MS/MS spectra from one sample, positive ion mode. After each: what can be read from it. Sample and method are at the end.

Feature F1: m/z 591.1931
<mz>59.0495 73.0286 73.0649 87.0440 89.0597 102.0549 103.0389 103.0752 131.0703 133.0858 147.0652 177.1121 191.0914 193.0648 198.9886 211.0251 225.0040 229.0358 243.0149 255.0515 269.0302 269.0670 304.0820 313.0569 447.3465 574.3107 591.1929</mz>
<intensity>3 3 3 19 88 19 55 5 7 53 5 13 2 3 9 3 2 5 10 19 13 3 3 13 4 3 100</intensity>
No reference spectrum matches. Formula: undetermined. Small ions: 147.0652 C6H11O4+, 131.0703 C6H11O3+, 103.0752 C5H11O2+, 103.0389 C4H7O3+, 102.0549 C4H8NO2+, 89.0597 C4H9O2+, 87.0440 C4H7O2+. RT = 2.9 min

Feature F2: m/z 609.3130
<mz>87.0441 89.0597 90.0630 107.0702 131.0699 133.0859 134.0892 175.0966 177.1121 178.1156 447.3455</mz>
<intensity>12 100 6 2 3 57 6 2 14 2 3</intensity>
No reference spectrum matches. Formula candidates: C32H46N2NaO8+ (score 0.10, explains 82%). Small ions: 89.0597 C4H9O2+, 87.0441 C4H7O2+. RT = 2.9 min

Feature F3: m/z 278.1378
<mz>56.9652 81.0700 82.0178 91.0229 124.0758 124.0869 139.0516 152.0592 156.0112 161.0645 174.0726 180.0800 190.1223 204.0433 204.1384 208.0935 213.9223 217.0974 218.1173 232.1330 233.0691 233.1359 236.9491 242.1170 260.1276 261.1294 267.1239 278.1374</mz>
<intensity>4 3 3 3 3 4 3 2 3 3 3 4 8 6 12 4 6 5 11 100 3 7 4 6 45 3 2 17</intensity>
Likely formula C15H19NO4 ([M+H]+, ion C15H20NO4+). Confidence 0.82. RT = 3.6 min.
Fragment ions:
- 190.1223 C12H16NO+
- 204.1384 C13H18NO+
- 218.1173 C13H16NO2+
- 232.1330 C14H18NO2+
- 242.1170 C15H16NO2+
- 260.1276 C15H18NO3+
- 278.1374 precursor

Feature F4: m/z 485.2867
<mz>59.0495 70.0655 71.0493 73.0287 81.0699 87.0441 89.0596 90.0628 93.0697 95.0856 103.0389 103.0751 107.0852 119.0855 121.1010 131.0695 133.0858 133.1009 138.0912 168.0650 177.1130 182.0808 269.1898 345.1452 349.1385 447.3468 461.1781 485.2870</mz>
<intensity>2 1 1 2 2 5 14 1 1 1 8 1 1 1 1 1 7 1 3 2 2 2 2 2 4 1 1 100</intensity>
Tentative composition C27H42NaO6+. Confidence 0.57. RT = 3.6 min.
Fragment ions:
- 59.0495 C3H7O+
- 71.0493 C4H7O+
- 73.0287 C3H5O2+
- 81.0699 C6H9+
- 87.0441 C4H7O2+
- 93.0697 C7H9+
- 95.0856 C7H11+
- 103.0389 C4H7O3+
- 103.0751 C5H11O2+
- 107.0852 C8H11+
- 119.0855 C9H11+
- 121.1010 C9H13+
- 131.0695 C6H11O3+
- 269.1898 C19H25O+
- 485.2870 precursor

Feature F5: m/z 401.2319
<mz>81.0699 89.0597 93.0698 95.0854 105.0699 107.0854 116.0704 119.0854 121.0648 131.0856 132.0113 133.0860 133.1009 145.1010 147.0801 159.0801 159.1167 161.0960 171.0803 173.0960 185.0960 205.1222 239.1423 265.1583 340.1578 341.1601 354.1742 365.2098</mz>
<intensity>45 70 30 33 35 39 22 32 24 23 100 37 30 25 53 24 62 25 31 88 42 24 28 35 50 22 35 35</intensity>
Likely formula C24H32O5 ([M+H]+, ion C24H33O5+). Likely class: Steroids and steroid derivatives. Confidence 0.91. RT = 3.7 min.
Possible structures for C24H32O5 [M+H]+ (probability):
- CC(C=CC(=O)O)C1CCC2C3C(O)CC4=CC(=O)C=CC4(C)C3CC(O)C12C, p=0.44
- CC(=O)OCC(=O)C1C(C)CC2C3CCC4=CC(=O)C=CC4(C)C3C(O)CC21C, p=0.04
- other, p=0.52
Fragment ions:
- 81.0699 C6H9+
- 93.0698 C7H9+
- 95.0854 C7H11+
- 105.0699 C8H9+
- 107.0854 C8H11+
- 119.0854 C9H11+
- 121.0648 C8H9O+
- 131.0856 C10H11+
- 145.1010 C11H13+
- 147.0801 C10H11O+
- 159.0801 C11H11O+
- 159.1167 C12H15+
- 161.0960 C11H13O+
- 171.0803 C12H11O+
- 173.0960 C12H13O+
- 185.0960 C13H13O+
- 205.1222 C13H17O2+
- 239.1423 C17H19O+
- 265.1583 C19H21O+
- 365.2098 C24H29O3+

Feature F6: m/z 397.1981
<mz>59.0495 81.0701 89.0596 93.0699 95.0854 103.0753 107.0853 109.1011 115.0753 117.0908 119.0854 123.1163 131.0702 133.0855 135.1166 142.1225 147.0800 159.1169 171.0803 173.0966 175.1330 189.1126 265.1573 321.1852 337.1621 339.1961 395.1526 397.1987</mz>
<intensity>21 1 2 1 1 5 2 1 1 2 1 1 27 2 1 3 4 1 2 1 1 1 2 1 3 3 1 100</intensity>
Tentative composition C22H30NaO5+. Confidence 0.57. RT = 3.8 min.
Fragment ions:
- 59.0495 C3H7O+
- 95.0854 C7H11+
- 103.0753 C5H11O2+
- 107.0853 C8H11+
- 117.0908 C6H13O2+
- 131.0702 C6H11O3+
- 147.0800 C10H11O+
- 171.0803 C12H11O+
- 265.1573 C19H21O+
- 339.1961 C22H27O3+
- 397.1987 precursor

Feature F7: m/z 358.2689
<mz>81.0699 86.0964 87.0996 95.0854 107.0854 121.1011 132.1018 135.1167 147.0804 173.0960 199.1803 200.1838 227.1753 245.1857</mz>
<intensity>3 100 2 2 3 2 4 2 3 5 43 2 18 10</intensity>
Likely formula C18H35N3O4 ([M+H]+, ion C18H36N3O4+). Confidence 0.97. RT = 4.2 min.
Possible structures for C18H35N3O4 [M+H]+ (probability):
- Leu-leu-leu, CC(C)CC(N)C(=O)NC(CC(C)C)C(=O)NC(CC(C)C)C(=O)O, p=0.15
- Ile-Ile-Ile, CCC(C)C(N)C(=O)NC(C(=O)NC(C(=O)O)C(C)CC)C(C)CC, p=0.04
- other, p=0.81
Fragment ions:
- 86.0964 C5H12N+
- 173.0960 C12H13O+
- 199.1803 C11H23N2O+
- 227.1753 C12H23N2O2+
- 245.1857 C12H25N2O3+

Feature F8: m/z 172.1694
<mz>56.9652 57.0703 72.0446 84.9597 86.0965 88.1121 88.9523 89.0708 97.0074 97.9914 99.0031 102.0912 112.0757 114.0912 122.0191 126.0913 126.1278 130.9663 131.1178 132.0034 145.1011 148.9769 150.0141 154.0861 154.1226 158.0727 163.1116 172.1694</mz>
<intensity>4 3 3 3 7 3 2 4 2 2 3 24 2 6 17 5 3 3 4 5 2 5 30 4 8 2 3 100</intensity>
Likely formula C10H21NO ([M+H]+, ion C10H22NO+). RT = 4.2 min

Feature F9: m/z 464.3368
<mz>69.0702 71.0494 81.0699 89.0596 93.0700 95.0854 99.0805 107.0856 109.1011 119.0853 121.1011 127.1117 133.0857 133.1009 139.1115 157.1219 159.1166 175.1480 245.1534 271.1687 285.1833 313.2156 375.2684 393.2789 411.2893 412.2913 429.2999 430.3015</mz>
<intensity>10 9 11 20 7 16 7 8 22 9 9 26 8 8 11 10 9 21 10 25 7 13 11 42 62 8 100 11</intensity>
Likely formula C27H42O5 ([M+NH4]+, ion C27H46NO5+). Confidence 0.85. RT = 4.5 min.
Fragment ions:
- 69.0702 C5H9+
- 71.0494 C4H7O+
- 81.0699 C6H9+
- 93.0700 C7H9+
- 95.0854 C7H11+
- 99.0805 C6H11O+
- 107.0856 C8H11+
- 109.1011 C8H13+
- 119.0853 C9H11+
- 121.1011 C9H13+
- 127.1117 C8H15O+
- 139.1115 C9H15O+
- 157.1219 C9H17O2+
- 159.1166 C12H15+
- 175.1480 C13H19+
- 245.1534 C16H21O2+
- 375.2684 C27H35O+
- 393.2789 C27H37O2+
- 411.2893 C27H39O3+
- 429.2999 C27H41O4+

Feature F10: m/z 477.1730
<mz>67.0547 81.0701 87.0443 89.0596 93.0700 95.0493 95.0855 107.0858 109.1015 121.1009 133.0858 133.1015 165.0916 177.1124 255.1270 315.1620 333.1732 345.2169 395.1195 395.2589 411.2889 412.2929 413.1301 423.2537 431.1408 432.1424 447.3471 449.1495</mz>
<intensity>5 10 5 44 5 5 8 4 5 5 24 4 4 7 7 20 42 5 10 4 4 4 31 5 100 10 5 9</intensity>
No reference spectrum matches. Formula: undetermined. Small ions: 109.1015 C8H13+, 95.0855 C7H11+, 95.0493 C6H7O+, 93.0700 C7H9+, 89.0596 C4H9O2+, 81.0701 C6H9+. RT = 4.6 min

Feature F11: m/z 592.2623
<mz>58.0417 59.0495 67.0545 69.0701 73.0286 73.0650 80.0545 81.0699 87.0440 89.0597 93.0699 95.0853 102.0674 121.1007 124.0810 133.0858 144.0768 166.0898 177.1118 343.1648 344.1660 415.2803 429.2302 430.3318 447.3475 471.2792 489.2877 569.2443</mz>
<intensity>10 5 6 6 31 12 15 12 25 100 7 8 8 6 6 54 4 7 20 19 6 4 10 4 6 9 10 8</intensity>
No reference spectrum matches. Formula: undetermined. Small ions: 121.1007 C9H13+, 95.0853 C7H11+, 93.0699 C7H9+, 89.0597 C4H9O2+, 87.0440 C4H7O2+, 81.0699 C6H9+, 73.0650 C4H9O+, 73.0286 C3H5O2+, 69.0701 C5H9+, 67.0545 C5H7+. RT = 4.7 min

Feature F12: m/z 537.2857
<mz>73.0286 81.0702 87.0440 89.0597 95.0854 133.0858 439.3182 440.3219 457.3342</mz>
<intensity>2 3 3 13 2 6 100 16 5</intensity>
Likely formula C27H46O7S ([M+Na]+, ion C27H46NaO7S+). Likely class: Steroids and steroid derivatives. Confidence 0.90. RT = 4.8 min.
Fragment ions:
- 439.3182 C27H44NaO3+

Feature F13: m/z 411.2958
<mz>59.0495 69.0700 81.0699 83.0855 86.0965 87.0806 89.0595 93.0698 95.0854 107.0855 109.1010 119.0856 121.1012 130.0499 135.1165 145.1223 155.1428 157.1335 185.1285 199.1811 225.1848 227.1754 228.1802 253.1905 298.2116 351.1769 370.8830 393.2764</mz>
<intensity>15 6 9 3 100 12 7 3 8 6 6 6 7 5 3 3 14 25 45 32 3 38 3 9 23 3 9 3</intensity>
Likely formula C21H38N4O4 ([M+H]+, ion C21H39N4O4+). Likely class: Carboxylic acids and derivatives. Confidence 0.74. RT = 4.8 min.
Fragment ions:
- 59.0495 C3H7O+
- 69.0700 C5H9+
- 81.0699 C6H9+
- 86.0965 C5H12N+
- 87.0806 C5H11O+
- 95.0854 C7H11+
- 107.0855 C8H11+
- 109.1010 C8H13+
- 119.0856 C9H11+
- 121.1012 C9H13+
- 130.0499 C5H8NO3+
- 155.1428 C10H19O+
- 157.1335 C8H17N2O+
- 185.1285 C9H17N2O2+
- 199.1811 C11H23N2O+
- 227.1754 C12H23N2O2+
- 253.1905 C14H25N2O2+
- 298.2116 C15H28N3O3+

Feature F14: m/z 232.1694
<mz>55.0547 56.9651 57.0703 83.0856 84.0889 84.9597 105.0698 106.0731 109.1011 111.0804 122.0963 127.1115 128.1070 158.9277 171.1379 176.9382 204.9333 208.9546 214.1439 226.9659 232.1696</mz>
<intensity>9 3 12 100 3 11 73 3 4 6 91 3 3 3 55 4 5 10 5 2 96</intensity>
[M+H]+ of C15H21NO; best candidate, uncertain: N-(2-phenylethyl)cyclohexanecarboxamide, O=C(NCCc1ccccc1)C1CCCCC1. Likely class: Benzene and substituted derivatives. Confidence 0.68. RT = 4.9 min.
Possible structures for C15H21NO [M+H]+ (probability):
- N-(2-phenylethyl)cyclohexanecarboxamide, O=C(NCCc1ccccc1)C1CCCCC1, p=0.68
- N-cyclohexyl-3-phenylpropanamide, O=C(CCc1ccccc1)NC1CCCCC1, p=0.03
- other, p=0.29
Fragment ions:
- 55.0547 C4H7+
- 57.0703 C4H9+
- 83.0856 C6H11+
- 105.0698 C8H9+
- 111.0804 C7H11O+
- 122.0963 C8H12N+
- 232.1696 precursor

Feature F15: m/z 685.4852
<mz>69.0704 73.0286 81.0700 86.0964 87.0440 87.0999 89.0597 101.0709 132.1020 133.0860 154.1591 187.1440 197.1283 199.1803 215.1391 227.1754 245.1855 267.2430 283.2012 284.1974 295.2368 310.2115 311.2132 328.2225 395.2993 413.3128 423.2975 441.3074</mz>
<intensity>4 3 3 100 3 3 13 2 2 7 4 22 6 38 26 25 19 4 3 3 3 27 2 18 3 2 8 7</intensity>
Tentative composition C34H65N6O8+. Likely class: Carboxylic acids and derivatives. Confidence 0.69. RT = 5.0 min.
Fragment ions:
- 86.0964 C5H12N+
- 187.1440 C9H19N2O2+
- 197.1283 C10H17N2O2+
- 199.1803 C11H23N2O+
- 215.1391 C10H19N2O3+
- 227.1754 C12H23N2O2+
- 245.1855 C12H25N2O3+
- 267.2430 C16H31N2O+
- 310.2115 C16H28N3O3+
- 328.2225 C16H30N3O4+
- 441.3074 C22H41N4O5+

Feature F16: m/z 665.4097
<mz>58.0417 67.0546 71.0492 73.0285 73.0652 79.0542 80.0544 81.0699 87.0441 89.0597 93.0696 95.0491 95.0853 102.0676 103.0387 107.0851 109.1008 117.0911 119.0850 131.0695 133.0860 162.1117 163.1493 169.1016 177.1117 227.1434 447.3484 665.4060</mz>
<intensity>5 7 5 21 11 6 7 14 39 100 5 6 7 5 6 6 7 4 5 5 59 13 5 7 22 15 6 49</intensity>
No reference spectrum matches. Formula candidates: C33H61O13+ (score 0.66, explains 88%). The first would be C33H60O13 as [M+H]+. If C33H61O13+: fragments: 227.1434 C16H19O+, 177.1117 C8H17O4+, 169.1016 C13H13+, 131.0695 C6H11O3+, 119.0850 C9H11+, 117.0911 C6H13O2+, 109.1008 C8H13+, 107.0851 C8H11+, 103.0387 C4H7O3+, 95.0853 C7H11+, 95.0491 C6H7O+, 93.0696 C7H9+, 89.0597 C4H9O2+, 87.0441 C4H7O2+, 81.0699 C6H9+, 79.0542 C6H7+, 73.0652 C4H9O+, 73.0285 C3H5O2+, 71.0492 C4H7O+, 67.0546 C5H7+. RT = 5.0 min

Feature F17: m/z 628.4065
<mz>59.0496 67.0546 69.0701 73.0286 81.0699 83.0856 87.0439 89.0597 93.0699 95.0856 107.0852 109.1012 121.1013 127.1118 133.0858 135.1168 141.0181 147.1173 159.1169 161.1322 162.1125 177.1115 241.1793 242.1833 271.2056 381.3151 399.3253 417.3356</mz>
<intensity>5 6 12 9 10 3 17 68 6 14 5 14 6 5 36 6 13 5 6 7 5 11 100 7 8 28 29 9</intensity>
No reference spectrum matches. Formula: undetermined. Small ions: 162.1125 C7H16NO3+, 161.1322 C12H17+, 159.1169 C12H15+, 147.1173 C11H15+, 135.1168 C10H15+, 121.1013 C9H13+, 109.1012 C8H13+, 95.0856 C7H11+, 93.0699 C7H9+, 89.0597 C4H9O2+, 87.0439 C4H7O2+, 81.0699 C6H9+, 73.0286 C3H5O2+, 69.0701 C5H9+, 67.0546 C5H7+, 59.0496 C3H7O+. RT = 5.0 min

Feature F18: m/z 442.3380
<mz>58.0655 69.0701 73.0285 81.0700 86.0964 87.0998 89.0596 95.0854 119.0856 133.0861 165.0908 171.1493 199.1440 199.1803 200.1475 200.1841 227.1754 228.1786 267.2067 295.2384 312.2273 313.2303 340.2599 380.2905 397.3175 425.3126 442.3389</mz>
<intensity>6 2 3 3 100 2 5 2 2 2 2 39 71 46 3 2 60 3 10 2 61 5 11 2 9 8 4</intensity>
Likely formula C22H43N5O4 ([M+H]+, ion C22H44N5O4+). Confidence 0.71. RT = 5.1 min.
Fragment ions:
- 58.0655 C3H8N+
- 86.0964 C5H12N+
- 171.1493 C9H19N2O+
- 199.1440 C10H19N2O2+
- 199.1803 C11H23N2O+
- 227.1754 C12H23N2O2+
- 267.2067 C15H27N2O2+
- 312.2273 C16H30N3O3+
- 340.2599 C18H34N3O3+
- 397.3175 C21H41N4O3+
- 425.3126 C22H41N4O4+
- 442.3389 precursor

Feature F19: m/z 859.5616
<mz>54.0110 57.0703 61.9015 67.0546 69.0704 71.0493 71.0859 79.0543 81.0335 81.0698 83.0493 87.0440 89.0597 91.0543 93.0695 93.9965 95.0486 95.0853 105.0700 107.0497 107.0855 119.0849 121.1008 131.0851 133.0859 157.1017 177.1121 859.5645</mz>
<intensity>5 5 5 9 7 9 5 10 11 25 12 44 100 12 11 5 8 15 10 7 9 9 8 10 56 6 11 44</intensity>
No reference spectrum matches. Formula: undetermined. Small ions: 157.1017 C12H13+, 131.0851 C10H11+, 121.1008 C9H13+, 119.0849 C9H11+, 107.0855 C8H11+, 107.0497 C7H7O+, 105.0700 C8H9+, 95.0853 C7H11+, 93.0695 C7H9+, 91.0543 C7H7+, 89.0597 C4H9O2+, 87.0440 C4H7O2+, 83.0493 C5H7O+, 81.0698 C6H9+, 81.0335 C5H5O+, 79.0543 C6H7+, 71.0859 C5H11+, 71.0493 C4H7O+, 69.0704 C5H9+, 67.0546 C5H7+. RT = 5.6 min

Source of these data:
Organism or sample type: Homo sapiens
Acquired on: Q Exactive
Study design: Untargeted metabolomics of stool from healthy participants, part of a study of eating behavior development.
Clinical group: healthy
Method: C18 RP-UHPLC, Q Exactive, positive mode
Extract: ethanol-water (9:1)
Material: stool
Dataset: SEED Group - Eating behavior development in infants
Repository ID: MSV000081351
